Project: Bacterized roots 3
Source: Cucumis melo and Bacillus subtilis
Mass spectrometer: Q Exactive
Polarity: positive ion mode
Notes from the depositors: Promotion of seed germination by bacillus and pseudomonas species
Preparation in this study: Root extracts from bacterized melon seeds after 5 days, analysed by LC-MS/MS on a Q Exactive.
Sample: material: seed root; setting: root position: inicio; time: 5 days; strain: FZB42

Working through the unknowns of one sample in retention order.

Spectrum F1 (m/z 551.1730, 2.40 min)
107.0491	32 <C7H7O+>
117.9166	4
127.0391	29 <C6H7O3+>
145.0495	5 <C6H9O4+>
193.8531	4
199.0599	8 <C9H11O5+>
236.1110	3
270.9347	3
283.8759	3
311.0727	100 <C12H16NaO8+>
435.1247	24 <C19H24NaO10+>
551.1733	80 <C24H32NaO13+ (precursor)>
Annotation: Ion C24H32NaO13+, likely [M+Na]+ of C24H32O13; structure open. Confidence 0.87.

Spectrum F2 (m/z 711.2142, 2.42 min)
81.0338	4 <C5H5O+>
85.0287	2
97.0285	6 <C5H5O2+>
109.0284	4
127.0388	7 <C6H7O3+>
271.0594	5 <C15H11O5+>
283.0601	44 <C16H11O5+>
295.0601	5 <C17H11O5+>
299.0532	2
309.0761	5 <C18H13O5+>
313.0703	100 <C17H13O6+>
323.0920	6 <C19H15O5+>
329.0659	5 <C17H13O7+>
337.0708	33 <C19H13O6+>
349.0703	5 <C20H13O6+>
351.0858	2
361.0716	6 <C21H13O6+>
367.0818	11 <C20H15O7+>
379.0818	14 <C21H15O7+>
397.0927	11 <C21H17O8+>
415.1025	18 <C21H19O9+>
433.1125	18 <C21H21O10+>
Annotation: [M+H]+ of C32H38O18; a weak lead is CC1OC(OC2C(c3c(OC4OCC(O)C(O)C4O)cc4oc(-c5ccc(O)cc5)cc(=O)c4c3O)OC(CO)C(O)C2O)C(O)C(O)C1O or something close to it. Confidence 0.53.

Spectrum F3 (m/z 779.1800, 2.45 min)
111.0801	9 <C7H11O+>
137.0961	9 <C9H13O+>
147.0440	18 <C9H7O2+>
321.0367	7 <C16H10NaO6+>
381.0558	5
453.0784	30 <C21H18NaO10+>
471.0877	8 <C21H20NaO11+>
644.3474	29
761.3893	16
779.1788	100 <C36H36NaO18+ (precursor)>
Annotation: Ion C36H36NaO18+, likely [M+Na]+ of C36H36O18; structure open. Likely class: Flavonoids. This scan alone may not settle the call. Confidence 0.86.
Chance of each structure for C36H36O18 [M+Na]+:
- 15% Isoorientin 2''-[p-coumaroyl-(->6)-glucoside], O=C(C=Cc1ccc(O)cc1)OCC1OC(OC2C(c3c(O)cc4oc(-c5ccc(O)c(O)c5)cc(=O)c4c3O)OC(CO)C(O)C2O)C(O)C(O)C1O
- 85% none of these

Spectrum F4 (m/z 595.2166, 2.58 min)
81.8934	3
82.0274	2
119.0568	2
175.0364	10 <C8H8NaO3+>
365.9920	3
385.1258	14 <C19H22NaO7+>
595.2150	100 <C30H36NaO11+ (precursor)>
Annotation: Ion C30H36NaO11+, likely [M+Na]+ of C30H36O11; structure open. This scan alone may not settle the call. Confidence 0.90.
Chance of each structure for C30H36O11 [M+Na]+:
- 10% COc1cc(C(O)C(CO)Oc2ccc(C(O)C(CO)Oc3ccc(C=CCO)cc3OC)cc2OC)ccc1O (in silico)
- 5% COc1cc(C(O)C(CO)Oc2c(OC)cc(C3Oc4c(O)cc(CCCO)cc4C3CO)cc2OC)ccc1O (in silico)
- 3% COc1cc(C(O)C(CO)Oc2ccc(C3OC(c4ccc(O)c(OC)c4)C(CO)C3CO)cc2OC)ccc1O
- 82% none of these

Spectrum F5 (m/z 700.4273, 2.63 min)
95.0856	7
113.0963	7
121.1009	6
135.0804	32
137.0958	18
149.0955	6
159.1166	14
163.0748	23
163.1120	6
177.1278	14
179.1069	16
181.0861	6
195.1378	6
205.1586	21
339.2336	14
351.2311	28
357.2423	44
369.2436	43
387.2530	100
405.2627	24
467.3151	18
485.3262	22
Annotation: Low-mass fragments fit 163.1120 C11H15O+, 159.1166 C12H15+, 135.0804 C9H11O+, 121.1009 C9H13+, 113.0963 C7H13O+, 95.0856 C7H11+. Formula: undetermined. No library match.

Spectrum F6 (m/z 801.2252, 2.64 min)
81.0334	4
145.0280	7 <C9H5O2+>
177.0546	31 <C10H9O3+>
191.0701	100 <C11H11O3+>
203.8551	3
204.1481	3
299.0544	7 <C16H11O6+>
313.0696	4 <C17H13O6+>
329.0653	16 <C17H13O7+>
343.0808	6 <C18H15O7+>
353.0649	6 <C19H13O7+>
367.0822	7 <C20H15O7+>
422.5018	4
Annotation: Best ion formula, uncertain: C38H41O19+. Likely class: Flavonoids. Confidence 0.81.

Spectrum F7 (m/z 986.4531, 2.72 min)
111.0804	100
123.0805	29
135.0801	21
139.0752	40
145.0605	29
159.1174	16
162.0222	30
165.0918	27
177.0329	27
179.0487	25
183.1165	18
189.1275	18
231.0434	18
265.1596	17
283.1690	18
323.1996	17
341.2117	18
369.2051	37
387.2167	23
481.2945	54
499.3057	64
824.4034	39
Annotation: Low-mass fragments fit 165.0918 C10H13O2+, 159.1174 C12H15+, 145.0605 C5H9N2O3+, 123.0805 C8H11O+, 111.0804 C7H11O+. Formula: undetermined. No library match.

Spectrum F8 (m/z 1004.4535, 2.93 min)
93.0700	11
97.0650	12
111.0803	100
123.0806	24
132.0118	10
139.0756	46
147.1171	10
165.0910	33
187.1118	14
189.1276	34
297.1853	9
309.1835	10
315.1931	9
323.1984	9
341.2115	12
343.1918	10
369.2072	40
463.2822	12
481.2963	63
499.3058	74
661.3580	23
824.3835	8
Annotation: Low-mass fragments fit 147.1171 C11H15+, 123.0806 C8H11O+, 97.0650 C6H9O+, 93.0700 C7H9+. Formula: undetermined. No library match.

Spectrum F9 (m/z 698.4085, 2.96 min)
81.0700	94 <C6H9+>
95.0855	29 <C7H11+>
105.0701	24 <C8H9+>
107.0855	40 <C8H11+>
109.1014	25 <C8H13+>
135.0804	29 <C9H11O+>
145.1017	32 <C11H13+>
147.1169	51 <C11H15+>
149.0962	44 <C10H13O+>
159.1174	24 <C12H15+>
171.1175	32 <C13H15+>
175.1120	29 <C12H15O+>
189.1273	81 <C13H17O+>
325.2168	44 <C22H29O2+>
343.2281	33 <C22H31O3+>
367.2271	44 <C24H31O3+>
385.2375	94 <C24H33O4+>
403.2491	25 <C24H35O5+>
423.2906	23
447.2882	26
465.3004	100
483.3092	77
Annotation: Ion C36H60NO12+, likely [M+NH4]+ of C36H56O12; structure open. Likely class: Steroids and steroid derivatives. Confidence 0.99.
Chance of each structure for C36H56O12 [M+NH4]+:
- 7% CC(=CC1CC(C)(O)C2C(CC3(C)C4C(O)C=C5C(CC(OC6OC(CO)C(O)C(O)C6O)C(O)C5(C)C)C4(C)C(=O)CC23C)O1)CO
- 6% CC(C)(O)C=CC(O)C(C)(O)C1C(O)CC2(C)C3CC=C4C(CC(OC5OC(CO)C(O)C(O)C5O)C(=O)C4(C)C)C3(C)C(=O)CC12C (in silico)
- 87% none of these

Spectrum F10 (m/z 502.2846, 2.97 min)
79.1098	5
85.0285	7 <C4H5O2+>
85.1015	7 <C6H13+>
89.0599	21 <C4H9O2+>
97.0285	9 <C5H5O2+>
107.0703	42 <C4H11O3+>
145.0489	6 <C6H9O4+>
191.1646	100 <C10H23O3+>
326.1863	6
Annotation: Ion C21H44NO12+, likely [M+NH4]+ of C21H40O12; structure open. Confidence 0.72.

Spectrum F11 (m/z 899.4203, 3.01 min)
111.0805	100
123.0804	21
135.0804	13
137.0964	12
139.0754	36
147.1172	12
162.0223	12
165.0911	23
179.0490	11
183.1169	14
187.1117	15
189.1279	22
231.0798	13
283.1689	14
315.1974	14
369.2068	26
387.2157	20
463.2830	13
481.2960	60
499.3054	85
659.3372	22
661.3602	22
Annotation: Low-mass fragments fit 147.1172 C11H15+, 137.0964 C9H13O+, 135.0804 C9H11O+, 123.0804 C8H11O+, 111.0805 C7H11O+. Formula: undetermined. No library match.

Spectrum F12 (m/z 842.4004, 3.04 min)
97.0648	10 <C6H9O+>
111.0805	100 <C7H11O+>
123.0804	19 <C8H11O+>
135.0804	11 <C9H11O+>
139.0753	30 <C8H11O2+>
145.1011	10 <C11H13+>
147.1167	9 <C11H15+>
165.0911	19 <C10H13O2+>
174.0585	11 <C7H12NO2S+>
175.1117	9 <C12H15O+>
183.1170	11 <C14H15+>
187.1118	12 <C13H15O+>
189.1274	24 <C13H17O+>
323.2007	11 <C22H27O2+>
341.2117	10 <C22H29O3+>
369.2063	26 <C23H29O4+>
387.2166	22 <C23H31O5+>
439.2843	9 <C28H39O4+>
463.2848	16 <C30H39O4+>
481.2948	57 <C30H41O5+>
499.3053	79 <C30H43O6+>
661.3584	60
Annotation: Best ion formula, uncertain: C41H64NO15S+. Confidence 0.69.

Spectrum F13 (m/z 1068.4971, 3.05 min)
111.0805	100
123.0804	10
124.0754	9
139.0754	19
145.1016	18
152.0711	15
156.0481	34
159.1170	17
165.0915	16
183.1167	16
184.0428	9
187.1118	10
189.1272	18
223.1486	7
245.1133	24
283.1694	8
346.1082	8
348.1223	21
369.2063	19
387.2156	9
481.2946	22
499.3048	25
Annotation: Low-mass fragments fit 165.0915 C10H13O2+, 159.1170 C12H15+, 152.0711 C8H10NO2+, 145.1016 C11H13+, 123.0804 C8H11O+, 111.0805 C7H11O+. Formula: undetermined. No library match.

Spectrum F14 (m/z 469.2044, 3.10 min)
95.0854	10 <C7H11+>
107.0855	12 <C8H11+>
109.1013	14 <C8H13+>
119.0860	4 <C9H11+>
121.1011	4 <C9H13+>
135.0797	4 <C9H11O+>
135.1169	4 <C10H15+>
145.1011	4 <C11H13+>
149.0962	12 <C10H13O+>
151.1116	3 <C10H15O+>
163.1118	4 <C11H15O+>
171.1175	4 <C13H15+>
173.1328	13 <C13H17+>
175.1113	4 <C12H15O+>
175.1477	3 <C13H19+>
179.1433	4 <C12H19O+>
307.1509	11 <C15H24NaO5+>
317.2094	10 <C18H30NaO3+>
333.0792	15 <C11H18NaO10+>
433.3105	5
451.3224	11
469.2034	100 <C21H34NaO10+ (precursor)>
Annotation: Best ion formula, uncertain: C21H34NaO10+. Confidence 0.55.

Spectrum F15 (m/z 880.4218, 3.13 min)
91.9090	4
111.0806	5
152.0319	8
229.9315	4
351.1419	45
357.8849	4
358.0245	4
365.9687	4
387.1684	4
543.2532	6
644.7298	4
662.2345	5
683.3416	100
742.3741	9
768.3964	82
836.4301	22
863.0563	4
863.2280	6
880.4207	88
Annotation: Precursor loses CO2 to 836.4301. Low-mass fragments fit 111.0806 C7H11O+. Formula: undetermined. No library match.

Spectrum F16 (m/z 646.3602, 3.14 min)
97.0647	5 <C6H9O+>
109.1012	5 <C8H13+>
111.0805	16 <C7H11O+>
123.0804	5 <C8H11O+>
133.1019	3 <C10H13+>
137.0962	6 <C9H13O+>
139.0753	5 <C8H11O2+>
165.0911	4 <C10H13O2+>
183.1171	3 <C14H15+>
259.9877	3
355.2136	3
481.2953	34 <C30H41O5+>
503.9740	3
528.4063	3
628.3478	13 <C35H50NO9+>
646.3588	100 <C35H52NO10+ (precursor)>
Annotation: Best ion formula, uncertain: C35H52NO10+. Confidence 0.81.

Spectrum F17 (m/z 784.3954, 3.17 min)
107.0861	9 <C8H11+>
111.0806	13 <C7H11O+>
119.0854	10 <C9H11+>
121.1012	9 <C9H13+>
122.0271	81 <C3H8NO2S+>
145.1006	10 <C11H13+>
162.8848	8
184.0727	27 <C9H12O4+•>
187.1119	16 <C13H15O+>
189.1270	13 <C13H17O+>
199.1117	9 <C14H15O+>
217.1227	11 <C14H17O2+>
297.2202	14 <C21H29O+>
307.2050	10 <C22H27O+>
325.2155	37 <C22H29O2+>
343.2279	40 <C22H31O3+>
371.2235	77
465.3001	35 <C30H41O4+>
483.3105	100 <C30H43O5+>
604.3323	11
622.3382	76
648.6417	8
Annotation: Ion C39H62NO13S+, likely [M+H]+ of C39H61NO13S; structure open. Confidence 0.74.

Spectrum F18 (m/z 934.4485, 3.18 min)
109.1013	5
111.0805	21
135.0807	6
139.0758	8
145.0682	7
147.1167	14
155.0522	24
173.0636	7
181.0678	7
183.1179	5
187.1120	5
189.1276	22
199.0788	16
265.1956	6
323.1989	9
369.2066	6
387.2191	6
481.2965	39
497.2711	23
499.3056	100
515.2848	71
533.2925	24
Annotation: Low-mass fragments fit 147.1167 C11H15+, 139.0758 C8H11O2+, 135.0807 C9H11O+, 111.0805 C7H11O+, 109.1013 C8H13+. Formula: undetermined. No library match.

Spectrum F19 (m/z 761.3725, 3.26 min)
98.0184	5
129.0669	5
329.9897	4
351.1419	11 <C16H24NaO7+>
362.1538	5
399.4220	5
412.6685	5
526.7875	5
596.9042	5
679.9119	5
701.3480	19 <C36H54NaO12+>
761.3713	100 <C38H58NaO14+ (precursor)>
Annotation: Best ion formula, uncertain: C38H58NaO14+. Likely class: Steroids and steroid derivatives. Confidence 0.71.

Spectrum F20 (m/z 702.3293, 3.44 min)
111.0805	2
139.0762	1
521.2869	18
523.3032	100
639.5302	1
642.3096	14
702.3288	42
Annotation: Best ion formula, uncertain: C35H53NNaO10S+. Confidence 0.64.

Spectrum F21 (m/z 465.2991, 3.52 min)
107.0855	21 <C8H11+>
109.0648	20 <C7H9O+>
121.0649	25 <C8H9O+>
147.1176	5 <C11H15+>
149.0961	100 <C10H13O+>
163.1114	6 <C11H15O+>
164.8687	6
309.1842	6 <C21H25O2+>
432.2473	5
447.2912	6 <C30H39O3+>
465.2990	24 <C30H41O4+ (precursor)>
Annotation: Best ion formula, uncertain: C30H41O4+. Confidence 0.66.

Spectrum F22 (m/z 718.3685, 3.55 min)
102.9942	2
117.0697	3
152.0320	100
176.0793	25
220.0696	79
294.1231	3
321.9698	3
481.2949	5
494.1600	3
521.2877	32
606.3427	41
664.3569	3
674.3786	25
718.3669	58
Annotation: Precursor loses CO2 to 674.3786. Candidate ion formulas, none certain: C33H57N3O12P+ (97% of fragment height). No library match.
